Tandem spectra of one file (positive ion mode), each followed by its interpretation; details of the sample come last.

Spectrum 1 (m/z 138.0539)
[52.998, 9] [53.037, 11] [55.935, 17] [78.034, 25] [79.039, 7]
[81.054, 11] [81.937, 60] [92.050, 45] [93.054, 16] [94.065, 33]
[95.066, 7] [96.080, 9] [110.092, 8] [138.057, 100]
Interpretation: Losses from the precursor: CO2 to 94.065, C2H4O2 to 78.034. Small ions: 78.034 C5H4N+. Observed at 18 s.

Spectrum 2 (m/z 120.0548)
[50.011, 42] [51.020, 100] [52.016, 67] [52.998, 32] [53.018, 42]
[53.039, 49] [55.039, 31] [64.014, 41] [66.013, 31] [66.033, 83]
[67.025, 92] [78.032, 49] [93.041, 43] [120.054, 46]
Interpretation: Ion formula probably C6H6N3+. Some main peaks are unassigned, so the spectrum may be mixed. Observed at 22 s.

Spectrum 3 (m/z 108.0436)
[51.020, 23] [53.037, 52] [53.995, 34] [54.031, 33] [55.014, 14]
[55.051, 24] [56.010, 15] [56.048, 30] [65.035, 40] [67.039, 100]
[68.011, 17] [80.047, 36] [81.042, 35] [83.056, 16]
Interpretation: The ion is C6H6NO+. A better scan would help confirm this. Some main peaks are unassigned, so the spectrum may be mixed. Observed at 23 s.

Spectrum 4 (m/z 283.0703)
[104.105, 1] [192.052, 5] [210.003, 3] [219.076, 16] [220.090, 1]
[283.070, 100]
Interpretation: Ranked ion formulas (unconfirmed): C15H11N2O4+, score 0.46. Observed at 24 s.

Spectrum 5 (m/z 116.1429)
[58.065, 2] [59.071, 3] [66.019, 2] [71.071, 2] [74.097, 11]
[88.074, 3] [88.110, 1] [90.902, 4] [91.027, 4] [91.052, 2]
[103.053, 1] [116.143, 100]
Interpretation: The ion is C7H18N+. A better scan would help confirm this. Observed at 25 s.

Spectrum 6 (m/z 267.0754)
[176.052, 1][C10H10NS+ loss of H6NNaO3] [203.079, 18][C9H12N2NaO2+ loss of CH4OS] [204.079, 2] [252.046, 1] [267.077, 100][C10H16N2NaO3S+ (precursor)]
Interpretation: Ion formula probably C10H16N2NaO3S+. A better scan would help confirm this. Observed at 26 s.
Candidates for C10H16N2O3S [M+Na]+, with the chance of each: 26% Cyclo(L-Pro-OMet), C[S+]([O-])CCC1NC(=O)C2CCCN2C1=O; 74% other

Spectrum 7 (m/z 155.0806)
[55.053, 13][C4H7+] [55.933, 10] [58.030, 6][C2H4NO+ loss of C5H7NO] [70.065, 100][C4H8N+ loss of C3H3NO2] [71.071, 15]
[82.065, 17][C5H8N+ loss of C2H3NO2] [83.071, 9] [85.983, 5] [95.063, 7] [127.092, 21]
[130.025, 10] [137.102, 8] [139.088, 17] [155.082, 50][C7H11N2O2+ (precursor)]
Interpretation: Likely formula C7H10N2O2 ([M+H]+, ion C7H11N2O2+). A better scan would help confirm this. Observed at 27 s.
Candidates for C7H10N2O2 [M+H]+, with the chance of each: 35% Cyclo-prolylglycine, O=C1NCC(=O)N2CCCC12; 13% 3-prop-2-enylpiperazine-2,5-dione, C=CCC1NC(=O)CNC1=O; 6% 3-propan-2-ylidenepiperazine-2,5-dione, CC(C)=C1NC(=O)CNC1=O; 3% 6,7,8,8a-tetrahydro-4H-pyrrolo[1,2-a]pyrazine-1,3-dione, O=C1CN2CCCC2C(=O)N1; 43% other

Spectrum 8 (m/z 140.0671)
[52.998, 2][CH2NaO+ loss of C4H9NO] [56.047, 3] [70.067, 15] [74.099, 1] [81.055, 10]
[96.078, 32][C4H11NNa+ loss of CO2] [97.081, 7] [97.967, 2] [106.064, 1] [109.970, 2]
[111.965, 1] [115.084, 1] [122.976, 3] [140.068, 100][C5H11NNaO2+ (precursor)]
Interpretation: Ion formula probably C5H11NNaO2+. A better scan would help confirm this. Observed at 28 s.

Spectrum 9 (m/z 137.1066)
[54.034, 9][C3H4N+ loss of C5H9N] [55.053, 14][C4H7+ loss of C4H6N2] [56.050, 16][C3H6N+ loss of C5H7N] [68.050, 16][C4H6N+ loss of C4H7N] [81.045, 37][C4H5N2+ loss of C4H8]
[82.053, 7] [83.060, 7][C4H7N2+ loss of C4H6] [95.062, 58] [96.068, 100] [97.071, 5]
[107.059, 27][C6H7N2+ loss of C2H6] [118.065, 10] [121.073, 4] [137.107, 16][C8H13N2+ (precursor)]
Interpretation: Likely formula C8H12N2 ([M+H]+, ion C8H13N2+). Observed at 31 s.

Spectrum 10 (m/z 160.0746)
[58.064, 13] [66.022, 11] [77.037, 13] [90.045, 20] [93.031, 11]
[103.055, 30][C8H7+ loss of C2H3NO] [115.053, 31][C9H7+ loss of CH3NO] [117.055, 20] [118.067, 21] [128.048, 13][C9H6N+ loss of CH4O]
[130.065, 100][C9H8N+ loss of CH2O] [131.068, 12] [141.060, 11] [143.073, 23]
Interpretation: Likely formula C10H9NO ([M+H]+, ion C10H10NO+). Observed at 35 s.
Candidates for C10H9NO [M+H]+, with the chance of each: 10% quinolin-4-ylmethanol, OCc1ccnc2ccccc12; 4% Indole-3-acetaldehyde, O=CCc1c[nH]c2ccccc12; 86% other

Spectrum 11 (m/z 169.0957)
[57.032, 3][C3H5O+] [70.065, 34][C4H8N+ loss of C4H5NO2] [72.042, 4] [72.080, 4][C4H10N+ loss of C4H3NO2] [77.039, 3][C6H5+ loss of C2H8N2O2]
[84.047, 3] [87.061, 4] [113.071, 4][C5H9N2O+ loss of C3H4O] [124.992, 5] [125.115, 3]
[141.099, 6] [143.118, 4] [152.068, 3] [169.097, 100][C8H13N2O2+ (precursor)]
Interpretation: Likely formula C8H12N2O2 ([M+H]+, ion C8H13N2O2+). Observed at 39 s.
Candidates for C8H12N2O2 [M+H]+, with the chance of each: 16% Cyclo(-Ala-Pro), CC1N=C(O)C2CCCN2C1=O; 84% other

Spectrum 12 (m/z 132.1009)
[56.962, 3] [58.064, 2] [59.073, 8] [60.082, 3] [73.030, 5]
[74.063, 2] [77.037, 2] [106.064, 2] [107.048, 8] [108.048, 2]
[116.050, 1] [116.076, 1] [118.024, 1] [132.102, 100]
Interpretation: Ion formula probably C6H14NO2+. Observed at 45 s.

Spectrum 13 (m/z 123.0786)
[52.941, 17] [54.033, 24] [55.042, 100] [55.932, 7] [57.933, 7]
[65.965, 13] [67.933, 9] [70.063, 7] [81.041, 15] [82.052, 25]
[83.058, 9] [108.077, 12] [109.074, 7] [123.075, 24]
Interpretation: Ion formula probably C8H11O+. A better scan would help confirm this. Some main peaks are unassigned, so the spectrum may be mixed. Observed at 49 s.

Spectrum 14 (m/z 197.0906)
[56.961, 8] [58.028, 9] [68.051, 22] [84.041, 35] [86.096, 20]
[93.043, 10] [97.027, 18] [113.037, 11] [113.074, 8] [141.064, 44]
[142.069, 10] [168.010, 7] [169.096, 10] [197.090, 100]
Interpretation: The ion is C9H13N2O3+. A better scan would help confirm this. Observed at 50 s.

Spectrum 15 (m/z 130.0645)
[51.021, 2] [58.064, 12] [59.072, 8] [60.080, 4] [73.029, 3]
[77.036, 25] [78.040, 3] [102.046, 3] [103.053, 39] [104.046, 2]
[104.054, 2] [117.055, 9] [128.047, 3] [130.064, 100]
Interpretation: The ion is C9H8N+. A better scan would help confirm this. Observed at 52 s.

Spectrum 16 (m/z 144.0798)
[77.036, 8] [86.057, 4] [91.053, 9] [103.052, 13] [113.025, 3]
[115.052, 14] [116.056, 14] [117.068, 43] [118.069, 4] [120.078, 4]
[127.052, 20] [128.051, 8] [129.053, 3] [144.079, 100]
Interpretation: The ion is C10H10N+. A better scan would help confirm this. Observed at 52 s.

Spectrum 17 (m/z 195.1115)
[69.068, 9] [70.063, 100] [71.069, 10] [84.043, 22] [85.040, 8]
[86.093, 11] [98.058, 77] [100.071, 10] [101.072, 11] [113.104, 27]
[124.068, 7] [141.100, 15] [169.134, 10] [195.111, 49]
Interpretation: Ion formula probably C10H15N2O2+. A better scan would help confirm this. Observed at 54 s.

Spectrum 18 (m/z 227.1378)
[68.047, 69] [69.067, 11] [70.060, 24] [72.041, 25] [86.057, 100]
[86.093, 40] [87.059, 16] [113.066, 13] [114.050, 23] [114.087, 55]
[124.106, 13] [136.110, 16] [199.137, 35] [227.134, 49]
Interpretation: The ion is C11H19N2O3+. Some main peaks are unassigned, so the spectrum may be mixed. Observed at 55 s.

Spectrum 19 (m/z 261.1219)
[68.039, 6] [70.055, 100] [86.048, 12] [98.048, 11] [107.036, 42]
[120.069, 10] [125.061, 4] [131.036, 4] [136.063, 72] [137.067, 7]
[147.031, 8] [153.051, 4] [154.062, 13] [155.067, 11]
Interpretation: The ion is C14H17N2O3+. A better scan would help confirm this. Observed at 57 s.

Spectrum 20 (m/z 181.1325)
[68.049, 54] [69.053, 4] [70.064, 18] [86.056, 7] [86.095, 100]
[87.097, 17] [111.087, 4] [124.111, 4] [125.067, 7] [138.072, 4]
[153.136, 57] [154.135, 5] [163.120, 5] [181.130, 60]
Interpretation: Small ions: 86.095 C5H12N+, 70.064 C4H8N+, 68.049 C4H6N+. Commonly read as 86.095 (leucine or isoleucine immonium), 70.064 (proline immonium), though other structures fit. Observed at 59 s.

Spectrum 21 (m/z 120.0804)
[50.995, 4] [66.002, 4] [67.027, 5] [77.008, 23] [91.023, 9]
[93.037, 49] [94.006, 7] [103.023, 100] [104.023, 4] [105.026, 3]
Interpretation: Ion formula probably C8H10N+. Observed at 62 s.

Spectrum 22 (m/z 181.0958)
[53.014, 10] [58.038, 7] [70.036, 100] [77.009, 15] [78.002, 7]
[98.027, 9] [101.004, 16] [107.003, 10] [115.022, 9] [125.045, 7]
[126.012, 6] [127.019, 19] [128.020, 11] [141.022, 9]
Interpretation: The ion is C9H13N2O2+. A better scan would help confirm this. Some main peaks are unassigned, so the spectrum may be mixed. Observed at 64 s.

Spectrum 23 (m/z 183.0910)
[55.054, 4][C4H7+] [65.038, 2] [70.062, 3] [77.038, 2] [89.036, 9]
[115.053, 100][C9H7+ loss of C3H4N2] [116.056, 15] [127.052, 6][C10H7+ loss of C2H4N2] [140.048, 4] [141.054, 8]
[142.063, 5][C10H8N+ loss of C2H3N] [167.068, 2] [168.065, 6] [183.090, 12]
Interpretation: Likely formula C12H10N2 ([M+H]+, ion C12H11N2+). A better scan would help confirm this. Observed at 68 s.
Candidates for C12H10N2 [M+H]+, with the chance of each: 15% Harman, Cc1nccc2c1[nH]c1ccccc12; 85% other

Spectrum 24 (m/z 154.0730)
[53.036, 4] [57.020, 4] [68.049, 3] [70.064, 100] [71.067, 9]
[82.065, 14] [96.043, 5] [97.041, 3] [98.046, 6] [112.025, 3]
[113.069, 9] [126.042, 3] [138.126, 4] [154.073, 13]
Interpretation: Not annotated. Observed at 71 s.

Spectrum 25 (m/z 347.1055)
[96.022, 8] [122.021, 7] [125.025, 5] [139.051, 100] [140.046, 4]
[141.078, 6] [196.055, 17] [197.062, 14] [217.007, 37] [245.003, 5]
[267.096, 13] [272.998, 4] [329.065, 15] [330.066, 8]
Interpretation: Ion formula probably C20H16ClN4+. A better scan would help confirm this. Observed at 74 s.

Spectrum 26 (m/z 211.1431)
[70.066, 25][C4H8N+] [72.081, 63][C4H10N+] [73.083, 9] [86.095, 100][C5H12N+] [87.101, 6]
[114.092, 10][C6H12NO+ loss of C5H7NO] [140.141, 21] [166.129, 4] [168.134, 50] [170.024, 18]
[183.151, 3] [185.163, 42] [186.167, 7] [211.144, 68][C11H19N2O2+ (precursor)]
Interpretation: The ion is C11H19N2O2+. A better scan would help confirm this. Observed at 77 s.
Candidates for C11H18N2O2 [M+H]+, with the chance of each: 15% Cyclo(proline-leucine), CC(C)CC1NC(=O)C2CCCN2C1=O; 85% other

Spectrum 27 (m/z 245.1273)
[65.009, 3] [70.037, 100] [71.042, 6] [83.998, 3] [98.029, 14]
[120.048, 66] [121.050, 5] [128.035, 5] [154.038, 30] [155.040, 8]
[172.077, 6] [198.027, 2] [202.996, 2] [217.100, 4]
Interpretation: Ion formula probably C14H17N2O2+. A better scan would help confirm this. Some main peaks are unassigned, so the spectrum may be mixed. Observed at 78 s.

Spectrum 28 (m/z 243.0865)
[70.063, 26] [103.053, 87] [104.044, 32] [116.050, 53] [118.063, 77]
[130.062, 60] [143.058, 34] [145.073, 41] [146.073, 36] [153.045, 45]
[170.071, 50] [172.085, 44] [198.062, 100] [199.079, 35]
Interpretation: The ion is C12H11N4O2+. Observed at 81 s.

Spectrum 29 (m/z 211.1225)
[68.047, 4] [70.064, 24][C4H8N+] [72.041, 5] [72.077, 4] [86.097, 4]
[123.067, 5] [137.101, 4] [154.070, 3] [155.064, 4] [169.100, 5][C13H13+ loss of CH2N2]
[170.056, 4] [182.084, 36] [183.084, 12] [211.122, 100][C14H15N2+ (precursor)]
Interpretation: Likely formula C14H14N2 ([M+H]+, ion C14H15N2+). Observed at 81 s.
Candidates for C14H14N2 [M+H]+, with the chance of each: 30% 3-Amino-9-ethylcarbazole, CCn1c2ccccc2c2cc(N)ccc21; 26% 1-propyl-9H-pyrido[3,4-b]indole, CCCc1nccc2c1[nH]c1ccccc12; 44% other

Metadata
Sample origin: Antarctic bacteria
Acquired on: Agilent QTOF
Study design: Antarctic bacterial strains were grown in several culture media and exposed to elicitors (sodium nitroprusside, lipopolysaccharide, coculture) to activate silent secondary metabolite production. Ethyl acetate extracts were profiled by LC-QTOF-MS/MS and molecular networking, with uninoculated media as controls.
Preparation in this study: In situ ethyl acetate extraction of 7-day cultures at 15 °C, dried, resuspended in methanol; 1 µL on Zorbax C8 RRHD column, water/acetonitrile gradient, Agilent QTOF MS/MS at 20 eV.
Dataset: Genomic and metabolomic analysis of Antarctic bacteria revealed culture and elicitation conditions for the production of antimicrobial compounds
Keywords: Metabolome, Antarctic, Bacteria
Accession: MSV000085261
